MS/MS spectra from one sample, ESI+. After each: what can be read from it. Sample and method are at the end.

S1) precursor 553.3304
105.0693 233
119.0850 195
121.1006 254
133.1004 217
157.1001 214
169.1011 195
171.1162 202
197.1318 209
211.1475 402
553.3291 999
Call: Ranked ion formulas (unconfirmed): C37H45O4+, score 0.78. The first would be C37H44O4 as [M+H]+. Assuming C37H45O4+: assigned ions: 211.1475 C16H19+, 197.1318 C15H17+, 171.1162 C13H15+, 169.1011 C13H13+, 157.1001 C12H13+, 133.1004 C10H13+, 121.1006 C9H13+, 119.0850 C9H11+, 105.0693 C8H9+. Elutes at 914 s.

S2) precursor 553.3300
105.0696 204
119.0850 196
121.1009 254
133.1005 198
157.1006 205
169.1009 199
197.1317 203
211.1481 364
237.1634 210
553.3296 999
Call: Ranked ion formulas (unconfirmed): C37H45O4+, score 0.78. The first would be C37H44O4 as [M+H]+. Assuming C37H45O4+: fragment formulas: 237.1634 C18H21+, 211.1481 C16H19+, 197.1317 C15H17+, 169.1009 C13H13+, 157.1006 C12H13+, 133.1005 C10H13+, 121.1009 C9H13+, 119.0850 C9H11+, 105.0696 C8H9+. Elutes at 926 s.

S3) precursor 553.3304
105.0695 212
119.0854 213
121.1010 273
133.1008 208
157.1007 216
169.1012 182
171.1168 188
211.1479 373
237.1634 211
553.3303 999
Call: Ranked ion formulas (unconfirmed): C37H45O4+, score 0.77. The first would be C37H44O4 as [M+H]+. Assuming C37H45O4+: main product ions: 237.1634 C18H21+, 211.1479 C16H19+, 171.1168 C13H15+, 169.1012 C13H13+, 157.1007 C12H13+, 133.1008 C10H13+, 121.1010 C9H13+, 119.0854 C9H11+, 105.0695 C8H9+. Elutes at 929 s.

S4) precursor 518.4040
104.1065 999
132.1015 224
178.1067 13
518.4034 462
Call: [M+H]+ of C28H55NO7; a weak lead is LDGCC 18:0, CCCCCCCCCCCCCCCCCC(=O)OCC(O)COC(OCC[N+](C)(C)C)C(=O)[O-] or something close to it. Elutes at 934 s.
Assigned peaks: 104.1065 = C5H14NO+; 132.1015 = C6H14NO2+; 518.4034 = precursor
Ranked candidates for C28H55NO7 [M+H]+: 63% LDGCC 18:0, CCCCCCCCCCCCCCCCCC(=O)OCC(O)COC(OCC[N+](C)(C)C)C(=O)[O-]; 37% something else

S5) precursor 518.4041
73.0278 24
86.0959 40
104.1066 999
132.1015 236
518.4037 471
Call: Ion formula probably C28H56NO7+. Elutes at 937 s.
Assigned peaks: 104.1066 = C5H14NO+; 132.1015 = C6H14NO2+; 518.4037 = precursor
Ranked candidates for C28H55NO7 [M+H]+: 33% LDGCC 18:0, CCCCCCCCCCCCCCCCCC(=O)OCC(O)COC(OCC[N+](C)(C)C)C(=O)[O-]; 67% something else

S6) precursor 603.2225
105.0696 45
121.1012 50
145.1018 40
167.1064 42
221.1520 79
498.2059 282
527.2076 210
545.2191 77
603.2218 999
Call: Fragments with one fitting formula: 121.1012 C9H13+, 105.0696 C8H9+. Elutes at 945 s.

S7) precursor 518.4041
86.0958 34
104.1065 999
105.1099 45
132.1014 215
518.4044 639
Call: [M+H]+ of C28H55NO7; a weak lead is LDGCC 18:0, CCCCCCCCCCCCCCCCCC(=O)OCC(O)COC(OCC[N+](C)(C)C)C(=O)[O-] or something close to it. Elutes at 950 s.
Assigned peaks: 104.1065 = C5H14NO+; 132.1014 = C6H14NO2+; 518.4044 = precursor
Ranked candidates for C28H55NO7 [M+H]+: 61% LDGCC 18:0, CCCCCCCCCCCCCCCCCC(=O)OCC(O)COC(OCC[N+](C)(C)C)C(=O)[O-]; 39% something else

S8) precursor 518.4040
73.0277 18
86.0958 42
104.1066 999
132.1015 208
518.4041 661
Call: [M+H]+ of C28H55NO7; a weak lead is LDGCC 18:0, CCCCCCCCCCCCCCCCCC(=O)OCC(O)COC(OCC[N+](C)(C)C)C(=O)[O-] or something close to it. Elutes at 951 s.
Assigned peaks: 86.0958 = C5H12N+; 104.1066 = C5H14NO+; 132.1015 = C6H14NO2+; 518.4041 = precursor
Ranked candidates for C28H55NO7 [M+H]+: 61% LDGCC 18:0, CCCCCCCCCCCCCCCCCC(=O)OCC(O)COC(OCC[N+](C)(C)C)C(=O)[O-]; 39% something else

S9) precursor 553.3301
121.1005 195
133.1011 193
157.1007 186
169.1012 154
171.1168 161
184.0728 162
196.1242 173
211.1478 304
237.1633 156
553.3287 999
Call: Ranked ion formulas (unconfirmed): C37H45O4+, score 0.52. The first would be C37H44O4 as [M+H]+. Assuming C37H45O4+: peaks explained: 237.1633 C18H21+, 211.1478 C16H19+, 171.1168 C13H15+, 169.1012 C13H13+, 157.1007 C12H13+, 133.1011 C10H13+, 121.1005 C9H13+. Elutes at 957 s.

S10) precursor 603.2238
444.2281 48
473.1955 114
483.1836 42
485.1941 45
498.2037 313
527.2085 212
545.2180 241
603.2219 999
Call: Ranked ion formulas (unconfirmed): C31H39O10S+, score 0.09. Elutes at 964 s.

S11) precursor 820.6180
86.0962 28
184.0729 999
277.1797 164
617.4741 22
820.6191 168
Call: Ion C48H87NO7P+, likely [M+H]+ of C48H86NO7P; structure open. Class: Glycerophospholipids. Elutes at 984 s.
Assigned peaks: 277.1797 = C17H25O3+; 820.6191 = precursor

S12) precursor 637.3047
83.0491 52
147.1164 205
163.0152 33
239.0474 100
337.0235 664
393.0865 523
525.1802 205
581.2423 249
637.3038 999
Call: [M+H]+ of C33H50O8P2; best candidate, uncertain: CC(C)(C)c1ccc(OP2(=O)OCC3(CO2)COP(=O)(Oc2ccc(C(C)(C)C)cc2C(C)(C)C)OC3)c(C(C)(C)C)c1. Elutes at 989 s.
Assigned peaks: 83.0491 = C5H7O+; 147.1164 = C11H15+; 163.0152 = C5H8O4P+; 393.0865 = C15H23O8P2+; 525.1802 = C25H35O8P2+ (loss of C8H16); 581.2423 = C29H43O8P2+ (loss of C4H8); 637.3038 = precursor
Ranked candidates for C33H50O8P2 [M+H]+: 63% CC(C)(C)c1ccc(OP2(=O)OCC3(CO2)COP(=O)(Oc2ccc(C(C)(C)C)cc2C(C)(C)C)OC3)c(C(C)(C)C)c1; 37% something else

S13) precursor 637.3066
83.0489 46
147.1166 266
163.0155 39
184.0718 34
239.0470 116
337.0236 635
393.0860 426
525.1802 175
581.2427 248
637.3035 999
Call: [M+H]+ of C33H50O8P2; best candidate, uncertain: CC(C)(C)c1ccc(OP2(=O)OCC3(CO2)COP(=O)(Oc2ccc(C(C)(C)C)cc2C(C)(C)C)OC3)c(C(C)(C)C)c1. Elutes at 991 s.
Assigned peaks: 83.0489 = C5H7O+; 147.1166 = C11H15+; 163.0155 = C5H8O4P+; 239.0470 = C11H12O4P+; 393.0860 = C15H23O8P2+; 525.1802 = C25H35O8P2+ (loss of C8H16); 581.2427 = C29H43O8P2+ (loss of C4H8); 637.3035 = precursor
Ranked candidates for C33H50O8P2 [M+H]+: 63% CC(C)(C)c1ccc(OP2(=O)OCC3(CO2)COP(=O)(Oc2ccc(C(C)(C)C)cc2C(C)(C)C)OC3)c(C(C)(C)C)c1; 37% something else

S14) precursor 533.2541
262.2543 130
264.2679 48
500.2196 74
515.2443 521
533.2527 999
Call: Ion C33H33N4O3+, likely [M+H]+ of C33H32N4O3; structure open. Class: Tetrapyrroles and derivatives. A better scan would help confirm this. Elutes at 994 s.
Assigned peaks: 500.2196 = C32H28N4O2+•; 515.2443 = C33H31N4O2+ (loss of H2O); 533.2527 = precursor

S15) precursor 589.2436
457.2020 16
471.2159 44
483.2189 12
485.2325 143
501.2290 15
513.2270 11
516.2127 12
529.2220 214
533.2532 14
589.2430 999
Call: Ion formula probably C35H33N4O5+. Elutes at 998 s.
Assigned peaks: 457.2020 = C30H25N4O+ (loss of C5H8O4); 513.2270 = C33H29N4O2+ (loss of C2H4O3); 529.2220 = C33H29N4O3+ (loss of C2H4O2); 533.2532 = C33H33N4O3+ (loss of C2O2); 589.2430 = precursor
Ranked candidates for C35H32N4O5 [M+H]+: 27% C=CC1=C(C)c2cc3[nH]c(c(C=CC(=O)O)c3C)c3c4nc(cc5[nH]c(cc1n2)c(C)c5CC)C(C)=C4C(=O)C3C(=O)OC; 73% something else

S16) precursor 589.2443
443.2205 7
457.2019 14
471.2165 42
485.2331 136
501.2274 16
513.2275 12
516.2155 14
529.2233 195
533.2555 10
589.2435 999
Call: Ion formula probably C35H33N4O5+. Elutes at 999 s.

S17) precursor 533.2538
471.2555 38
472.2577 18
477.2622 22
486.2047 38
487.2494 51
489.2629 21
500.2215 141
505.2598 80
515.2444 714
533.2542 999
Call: Ion C33H33N4O3+, likely [M+H]+ of C33H32N4O3; structure open. Class: Tetrapyrroles and derivatives. Elutes at 1003 s.
Assigned peaks: 487.2494 = C32H31N4O+ (loss of CH2O2); 500.2215 = C32H28N4O2+•; 505.2598 = C32H33N4O2+ (loss of CO); 515.2444 = C33H31N4O2+ (loss of H2O); 533.2542 = precursor

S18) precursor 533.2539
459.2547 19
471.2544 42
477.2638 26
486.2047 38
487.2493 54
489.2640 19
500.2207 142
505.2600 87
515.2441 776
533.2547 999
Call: Ion C33H33N4O3+, likely [M+H]+ of C33H32N4O3; structure open. Class: Tetrapyrroles and derivatives. Elutes at 1005 s.
Assigned peaks: 471.2544 = C32H31N4+ (loss of CH2O3); 487.2493 = C32H31N4O+ (loss of CH2O2); 500.2207 = C32H28N4O2+•; 505.2600 = C32H33N4O2+ (loss of CO); 515.2441 = C33H31N4O2+ (loss of H2O); 533.2547 = precursor

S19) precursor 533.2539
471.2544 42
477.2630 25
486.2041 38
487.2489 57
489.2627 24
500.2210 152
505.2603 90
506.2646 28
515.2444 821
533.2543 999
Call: Ion C33H33N4O3+, likely [M+H]+ of C33H32N4O3; structure open. Class: Tetrapyrroles and derivatives. Elutes at 1006 s.
Assigned peaks: 471.2544 = C32H31N4+ (loss of CH2O3); 487.2489 = C32H31N4O+ (loss of CH2O2); 500.2210 = C32H28N4O2+•; 505.2603 = C32H33N4O2+ (loss of CO); 515.2444 = C33H31N4O2+ (loss of H2O); 533.2543 = precursor

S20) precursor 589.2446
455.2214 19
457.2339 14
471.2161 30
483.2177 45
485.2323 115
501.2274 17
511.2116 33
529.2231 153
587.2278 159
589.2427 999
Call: Ion formula probably C35H33N4O5+. Elutes at 1011 s.

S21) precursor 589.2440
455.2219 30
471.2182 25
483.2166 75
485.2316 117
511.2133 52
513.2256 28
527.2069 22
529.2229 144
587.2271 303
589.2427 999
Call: Ion formula probably C35H33N4O5+. Elutes at 1012 s.

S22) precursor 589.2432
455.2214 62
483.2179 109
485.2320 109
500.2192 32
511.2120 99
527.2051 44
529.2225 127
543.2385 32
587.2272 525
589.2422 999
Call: Ion formula probably C35H33N4O5+. Elutes at 1013 s.

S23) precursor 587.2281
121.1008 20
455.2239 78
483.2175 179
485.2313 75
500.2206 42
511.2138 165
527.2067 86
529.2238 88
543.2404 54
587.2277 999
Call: Ion formula probably C35H31N4O5+. A better scan would help confirm this. Elutes at 1015 s.
Assigned peaks: 121.1008 = C9H13+; 455.2239 = C33H29NO+•; 483.2175 = C32H27N4O+ (loss of C3H4O4); 485.2313 = C32H29N4O+ (loss of C3H2O4); 500.2206 = C34H30NO3+ (loss of CHN3O2); 527.2067 = C33H27N4O3+ (loss of C2H4O2); 587.2277 = precursor
Ranked candidates for C35H30N4O5 [M+H]+: 27% C=CC1=C(C)c2cc3[nH]c(c(C=CC(=O)O)c3C)c3c4nc(cc5[nH]c(cc1n2)c(C)c5C=C)C(C)=C4C(=O)C3C(=O)OC; 73% something else

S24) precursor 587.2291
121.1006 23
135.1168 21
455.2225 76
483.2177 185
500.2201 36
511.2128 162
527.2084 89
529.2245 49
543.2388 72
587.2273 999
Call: Ion formula probably C35H31N4O5+. A better scan would help confirm this. Elutes at 1017 s.
Assigned peaks: 121.1006 = C9H13+; 135.1168 = C10H15+; 500.2201 = C34H30NO3+ (loss of CHN3O2); 543.2388 = C34H31N4O3+ (loss of CO2); 587.2273 = precursor
Ranked candidates for C35H30N4O5 [M+H]+: 23% C=CC1=C(C)c2cc3[nH]c(c(C=CC(=O)O)c3C)c3c4nc(cc5[nH]c(cc1n2)c(C)c5C=C)C(C)=C4C(=O)C3C(=O)OC; 77% something else

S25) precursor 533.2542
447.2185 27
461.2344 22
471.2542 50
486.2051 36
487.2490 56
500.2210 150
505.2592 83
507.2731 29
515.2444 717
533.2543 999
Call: Ion C33H33N4O3+, likely [M+H]+ of C33H32N4O3; structure open. Elutes at 1020 s.
Assigned peaks: 471.2542 = C32H31N4+ (loss of CH2O3); 487.2490 = C32H31N4O+ (loss of CH2O2); 500.2210 = C32H28N4O2+•; 505.2592 = C32H33N4O2+ (loss of CO); 515.2444 = C33H31N4O2+ (loss of H2O); 533.2543 = precursor

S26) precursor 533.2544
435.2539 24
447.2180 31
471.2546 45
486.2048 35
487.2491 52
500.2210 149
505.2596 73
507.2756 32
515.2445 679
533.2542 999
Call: Ion C33H33N4O3+, likely [M+H]+ of C33H32N4O3; structure open. Class: Tetrapyrroles and derivatives. Elutes at 1021 s.
Assigned peaks: 471.2546 = C32H31N4+ (loss of CH2O3); 487.2491 = C32H31N4O+ (loss of CH2O2); 500.2210 = C32H28N4O2+•; 505.2596 = C32H33N4O2+ (loss of CO); 515.2445 = C33H31N4O2+ (loss of H2O); 533.2542 = precursor

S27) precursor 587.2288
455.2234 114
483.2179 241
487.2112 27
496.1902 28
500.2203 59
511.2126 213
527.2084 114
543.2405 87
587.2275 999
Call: Ion formula probably C35H31N4O5+. A better scan would help confirm this. Elutes at 1030 s.
Assigned peaks: 487.2112 = C31H27N4O2+ (loss of C4H4O3); 496.1902 = C34H26NO3+ (loss of CH5N3O2); 500.2203 = C34H30NO3+ (loss of CHN3O2); 587.2275 = precursor
Ranked candidates for C35H30N4O5 [M+H]+: 27% C=CC1=C(C)c2cc3[nH]c(c(C=CC(=O)O)c3C)c3c4nc(cc5[nH]c(cc1n2)c(C)c5C=C)C(C)=C4C(=O)C3C(=O)OC; 73% something else

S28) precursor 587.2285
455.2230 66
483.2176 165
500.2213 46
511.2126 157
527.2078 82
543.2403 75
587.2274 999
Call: Ion formula probably C35H31N4O5+. A better scan would help confirm this. Elutes at 1031 s.

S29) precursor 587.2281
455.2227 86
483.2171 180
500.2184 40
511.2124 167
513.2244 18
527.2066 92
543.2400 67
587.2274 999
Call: Ion formula probably C35H31N4O5+. A better scan would help confirm this. Elutes at 1033 s.
Assigned peaks: 455.2227 = C31H27N4+ (loss of C4H4O5); 511.2124 = C33H27N4O2+ (loss of C2H4O3); 527.2066 = C33H27N4O3+ (loss of C2H4O2); 543.2400 = C34H31N4O3+ (loss of CO2); 587.2274 = precursor
Ranked candidates for C35H30N4O5 [M+H]+: 27% C=CC1=C(C)c2cc3[nH]c(c(C=CC(=O)O)c3C)c3c4nc(cc5[nH]c(cc1n2)c(C)c5C=C)C(C)=C4C(=O)C3C(=O)OC; 73% something else

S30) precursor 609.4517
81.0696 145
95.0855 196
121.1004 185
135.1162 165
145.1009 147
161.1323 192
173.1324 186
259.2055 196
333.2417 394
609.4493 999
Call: Ion formula probably C39H61O5+. Elutes at 1037 s.
Assigned peaks: 81.0696 = C6H9+; 95.0855 = C7H11+; 121.1004 = C9H13+; 135.1162 = C10H15+; 145.1009 = C11H13+; 161.1323 = C12H17+; 173.1324 = C13H17+; 259.2055 = C18H27O+; 333.2417 = C21H33O3+; 609.4493 = precursor

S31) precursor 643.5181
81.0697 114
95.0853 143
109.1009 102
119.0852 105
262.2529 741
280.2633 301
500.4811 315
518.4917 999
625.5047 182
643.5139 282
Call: Ion C36H72N2O5P+, likely [M+H]+ of C36H71N2O5P; structure open. Elutes at 1071 s.
Assigned peaks: 81.0697 = C6H9+; 95.0853 = C7H11+; 109.1009 = C8H13+; 119.0852 = C9H11+; 262.2529 = C18H32N+; 280.2633 = C18H34NO+; 500.4811 = C34H62NO+ (loss of C2H10NO4P); 518.4917 = C34H64NO2+ (loss of C2H8NO3P); 625.5047 = C36H70N2O4P+ (loss of H2O); 643.5139 = precursor
Ranked candidates for C36H71N2O5P [M+H]+: 57% CCCCCCCCCC=CCCC=CC(O)C(COP(=O)(O)CCN)NC(=O)CCCCCCCCCCCCCCC; 43% something else

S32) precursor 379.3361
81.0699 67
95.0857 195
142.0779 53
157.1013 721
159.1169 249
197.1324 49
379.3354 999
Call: Ion formula probably C28H43+. Elutes at 1088 s.
Assigned peaks: 81.0699 = C6H9+; 95.0857 = C7H11+; 157.1013 = C12H13+; 159.1169 = C12H15+; 197.1324 = C15H17+ (loss of C13H26); 379.3354 = precursor
Ranked candidates: 7% Cc1c2c(cc3c1CCC1(C)C3CCC1C(C)CCC(C)C(C)C)CC(O)CC2 as [M+H-H2O]+; 6% Cc1c2c(cc3c1CCC1(C)C3CCC1C(C)CCC(C)C(C)C)CCC=C2 as [M+H]+; 87% something else

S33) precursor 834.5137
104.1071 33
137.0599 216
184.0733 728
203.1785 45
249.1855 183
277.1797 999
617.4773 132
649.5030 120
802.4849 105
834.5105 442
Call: Neutral losses: CH4O to 802.4849. Fragments with one fitting formula: 137.0599 C8H9O2+. Elutes at 1092 s.

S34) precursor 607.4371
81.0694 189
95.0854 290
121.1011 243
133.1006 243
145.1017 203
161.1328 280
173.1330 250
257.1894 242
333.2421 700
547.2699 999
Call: Ion formula probably C39H59O5+. Elutes at 1101 s.
Assigned peaks: 81.0694 = C6H9+; 95.0854 = C7H11+; 121.1011 = C9H13+; 133.1006 = C10H13+; 145.1017 = C11H13+; 161.1328 = C12H17+; 257.1894 = C18H25O+; 333.2421 = C21H33O3+

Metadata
Organism or sample type: Orbicella faveolata
MS platform: impact II
Preparation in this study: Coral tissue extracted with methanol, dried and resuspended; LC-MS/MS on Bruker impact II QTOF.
Treatment: amoxicillin
Time: Fall
Material: coral tissue extract
Health: SCTLD present
Setting: Sand
Project: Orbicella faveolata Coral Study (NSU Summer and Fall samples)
